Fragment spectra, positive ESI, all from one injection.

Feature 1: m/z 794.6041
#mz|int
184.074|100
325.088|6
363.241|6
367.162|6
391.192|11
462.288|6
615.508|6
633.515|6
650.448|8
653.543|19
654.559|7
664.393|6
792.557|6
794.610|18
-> Probably PC O-38:5, C46H84NO7P, as [M+H]+. Confidence 0.75. Elutes at 8.0 min.
Fragment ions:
654.559 C39H77NO4P+ (loss of C7H8O3)
794.610 C46H85NO7P+ (precursor)

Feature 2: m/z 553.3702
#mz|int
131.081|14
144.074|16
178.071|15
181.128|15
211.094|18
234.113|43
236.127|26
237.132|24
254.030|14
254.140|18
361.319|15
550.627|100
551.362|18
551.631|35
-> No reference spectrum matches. Formula: undetermined. By mass alone: 131.081 C5H11N2O2+. Elutes at 9.8 min.

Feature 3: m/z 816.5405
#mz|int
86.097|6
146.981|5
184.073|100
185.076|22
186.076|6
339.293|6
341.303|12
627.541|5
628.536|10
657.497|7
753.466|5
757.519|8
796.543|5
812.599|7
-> Tentative composition C43H79NO11P+. Elutes at 8.8 min.
Fragment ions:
86.097 C5H12N+
341.303 C21H41O3+
753.466 C41H70O10P+ (loss of C2H9NO)

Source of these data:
Organism: Mus musculus
Acquired on: maXis
Method: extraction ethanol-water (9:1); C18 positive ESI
Genotype: specific pathogen free
Sex: female
Extract: ethanol-water (9:1)
Health: healthy
Study: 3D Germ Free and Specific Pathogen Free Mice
